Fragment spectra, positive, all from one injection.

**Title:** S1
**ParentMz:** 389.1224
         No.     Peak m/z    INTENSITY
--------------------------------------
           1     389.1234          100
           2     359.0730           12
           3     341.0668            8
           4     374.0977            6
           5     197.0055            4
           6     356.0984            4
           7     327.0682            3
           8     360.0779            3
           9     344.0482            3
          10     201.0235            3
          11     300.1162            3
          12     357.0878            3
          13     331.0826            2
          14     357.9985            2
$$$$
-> C20H21O8+; most likely C20H20O8 as [M+H]+. No structure assigned. Retention 6.0 min.

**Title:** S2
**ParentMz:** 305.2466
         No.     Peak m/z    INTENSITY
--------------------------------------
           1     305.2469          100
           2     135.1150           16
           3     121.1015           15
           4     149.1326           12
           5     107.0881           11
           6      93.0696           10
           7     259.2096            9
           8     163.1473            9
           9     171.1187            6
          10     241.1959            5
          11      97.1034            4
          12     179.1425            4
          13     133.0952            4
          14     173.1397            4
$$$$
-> The ion is C20H33O2+. Retention 8.8 min.

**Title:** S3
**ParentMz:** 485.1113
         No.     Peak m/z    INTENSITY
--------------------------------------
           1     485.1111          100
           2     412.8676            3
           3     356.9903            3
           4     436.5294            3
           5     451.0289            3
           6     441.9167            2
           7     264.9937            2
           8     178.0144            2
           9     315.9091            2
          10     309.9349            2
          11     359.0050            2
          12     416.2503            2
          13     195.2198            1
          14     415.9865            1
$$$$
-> Best ion formula, uncertain: C23H21F3N2NaO3S+. This ion alone may not settle the call. Retention 9.2 min.

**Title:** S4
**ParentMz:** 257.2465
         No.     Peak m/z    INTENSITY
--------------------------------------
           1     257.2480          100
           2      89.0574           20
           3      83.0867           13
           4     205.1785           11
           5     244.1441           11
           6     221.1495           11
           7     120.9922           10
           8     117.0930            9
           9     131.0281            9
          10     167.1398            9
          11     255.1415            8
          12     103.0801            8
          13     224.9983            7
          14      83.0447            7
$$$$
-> The ion is C16H33O2+. This scan alone may not settle the call. Retention 10.1 min.

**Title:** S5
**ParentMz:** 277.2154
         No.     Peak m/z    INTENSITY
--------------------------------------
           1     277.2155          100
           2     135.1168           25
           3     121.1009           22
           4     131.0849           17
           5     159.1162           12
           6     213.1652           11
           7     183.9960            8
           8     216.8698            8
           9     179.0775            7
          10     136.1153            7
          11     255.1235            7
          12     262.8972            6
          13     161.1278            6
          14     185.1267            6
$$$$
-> Best ion formula, uncertain: C18H29O2+. Retention 6.8 min.

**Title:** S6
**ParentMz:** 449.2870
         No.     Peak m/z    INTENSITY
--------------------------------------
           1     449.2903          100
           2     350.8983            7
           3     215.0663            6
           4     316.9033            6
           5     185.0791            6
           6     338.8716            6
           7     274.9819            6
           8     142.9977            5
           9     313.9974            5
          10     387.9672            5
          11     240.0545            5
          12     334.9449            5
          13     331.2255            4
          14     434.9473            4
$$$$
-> Best ion formula, uncertain: C24H42NaO6+. This ion alone may not settle the call. Retention 7.5 min.

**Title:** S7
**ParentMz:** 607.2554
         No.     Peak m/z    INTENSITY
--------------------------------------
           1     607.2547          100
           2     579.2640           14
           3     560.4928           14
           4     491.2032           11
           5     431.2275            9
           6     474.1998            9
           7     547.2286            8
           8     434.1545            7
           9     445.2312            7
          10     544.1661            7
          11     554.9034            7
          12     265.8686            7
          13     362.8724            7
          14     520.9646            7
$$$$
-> Best ion formula, uncertain: C35H35N4O6+. This scan alone may not settle the call. Retention 9.0 min.

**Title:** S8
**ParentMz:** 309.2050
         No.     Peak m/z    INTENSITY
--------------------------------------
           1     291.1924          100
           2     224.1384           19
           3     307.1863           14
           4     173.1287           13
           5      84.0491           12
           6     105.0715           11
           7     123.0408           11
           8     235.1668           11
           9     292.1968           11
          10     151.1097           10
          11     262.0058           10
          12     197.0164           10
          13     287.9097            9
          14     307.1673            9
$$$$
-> C18H29O4+; most likely C18H28O4 as [M+H]+. No structure assigned. This scan alone may not settle the call. Estimated probability 0.75. Retention 6.5 min.
Assigned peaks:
- m/z 291.1924 C18H27O3+ (loss of H2O)
- m/z 235.1668 C15H23O2+ (loss of C3H6O2)
- m/z 151.1097 C10H15O+

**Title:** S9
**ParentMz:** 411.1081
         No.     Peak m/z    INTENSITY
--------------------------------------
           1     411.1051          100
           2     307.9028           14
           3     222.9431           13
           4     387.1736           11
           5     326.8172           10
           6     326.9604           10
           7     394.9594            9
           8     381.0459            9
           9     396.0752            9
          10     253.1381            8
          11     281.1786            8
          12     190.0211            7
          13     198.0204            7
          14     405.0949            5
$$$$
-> Best ion formula, uncertain: C20H20NaO8+. This scan alone may not settle the call. Retention 6.0 min.

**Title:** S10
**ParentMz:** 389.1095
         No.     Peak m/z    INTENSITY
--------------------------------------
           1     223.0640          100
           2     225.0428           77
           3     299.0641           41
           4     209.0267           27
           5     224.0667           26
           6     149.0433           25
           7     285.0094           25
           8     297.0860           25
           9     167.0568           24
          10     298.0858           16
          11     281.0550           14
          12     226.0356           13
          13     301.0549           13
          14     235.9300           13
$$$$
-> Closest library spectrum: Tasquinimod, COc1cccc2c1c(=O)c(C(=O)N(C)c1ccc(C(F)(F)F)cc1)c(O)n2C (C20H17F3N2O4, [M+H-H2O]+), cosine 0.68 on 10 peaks; too weak to name it. Retention 8.0 min.

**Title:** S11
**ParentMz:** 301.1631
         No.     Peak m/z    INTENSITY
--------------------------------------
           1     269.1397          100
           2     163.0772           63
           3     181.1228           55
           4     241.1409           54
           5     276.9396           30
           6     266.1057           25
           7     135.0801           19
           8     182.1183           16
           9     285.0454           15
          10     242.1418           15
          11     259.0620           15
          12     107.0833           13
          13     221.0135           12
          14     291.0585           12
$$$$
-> C15H25O6+; most likely C15H24O6 as [M+H]+. No structure assigned. This scan alone may not settle the call. Estimated probability 0.91. Retention 5.8 min.
Assigned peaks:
- m/z 269.1397 C14H21O5+ (loss of CH4O)
- m/z 241.1409 C13H21O4+ (loss of C2H4O2)
- m/z 181.1228 C11H17O2+
- m/z 135.0801 C9H11O+

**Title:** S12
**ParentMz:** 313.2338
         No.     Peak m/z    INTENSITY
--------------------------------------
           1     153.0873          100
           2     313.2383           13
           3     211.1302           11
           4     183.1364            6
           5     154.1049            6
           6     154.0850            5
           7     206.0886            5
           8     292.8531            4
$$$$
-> Tentatively Luperox 101, CC(C)(C)OOC(C)(C)CCC(C)(C)OOC(C)(C)C (C16H34O4, [M+Na]+). This ion alone may not settle the call. Estimated probability 0.61. Retention 7.8 min.
Assigned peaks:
- m/z 211.1302 C10H20NaO3+
- m/z 183.1364 C9H20NaO2+
- m/z 153.0873 C7H14NaO2+

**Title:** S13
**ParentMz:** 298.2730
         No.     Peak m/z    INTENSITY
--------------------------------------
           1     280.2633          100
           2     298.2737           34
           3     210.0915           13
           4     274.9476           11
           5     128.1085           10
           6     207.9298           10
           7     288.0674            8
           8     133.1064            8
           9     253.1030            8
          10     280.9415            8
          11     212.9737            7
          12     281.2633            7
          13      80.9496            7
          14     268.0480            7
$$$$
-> Best ion formula, uncertain: C18H36NO2+. Estimated probability 0.86. Retention 6.2 min.
Assigned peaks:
- m/z 298.2737 C18H36NO2+ (precursor)
- m/z 280.2633 C18H34NO+ (loss of H2O)
Candidates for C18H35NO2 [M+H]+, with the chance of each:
- Cassine, CC(=O)CCCCCCCCCCC1CCC(O)C(C)N1 (0.13)
- something else (0.87)

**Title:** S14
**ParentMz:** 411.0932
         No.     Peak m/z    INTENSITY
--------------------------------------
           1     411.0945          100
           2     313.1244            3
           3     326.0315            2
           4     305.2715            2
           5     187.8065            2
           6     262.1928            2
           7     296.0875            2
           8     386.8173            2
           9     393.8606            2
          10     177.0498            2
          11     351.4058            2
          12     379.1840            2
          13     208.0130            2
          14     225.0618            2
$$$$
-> Best ion formula, uncertain: C20H15F3N2NaO3+. This ion alone may not settle the call. Retention 8.0 min.

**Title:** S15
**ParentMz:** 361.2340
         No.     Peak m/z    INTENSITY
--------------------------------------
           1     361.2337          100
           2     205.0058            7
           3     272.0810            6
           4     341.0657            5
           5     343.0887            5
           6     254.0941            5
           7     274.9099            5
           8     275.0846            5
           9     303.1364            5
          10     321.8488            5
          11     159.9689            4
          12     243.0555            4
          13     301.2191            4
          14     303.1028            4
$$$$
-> The ion is C20H34NaO4+. This ion alone may not settle the call. Retention 7.5 min.

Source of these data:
Sample origin: Citrus sinensis
Acquired on: maXis 4G
Material: leaf
Extract: ethanol (100%)
Title: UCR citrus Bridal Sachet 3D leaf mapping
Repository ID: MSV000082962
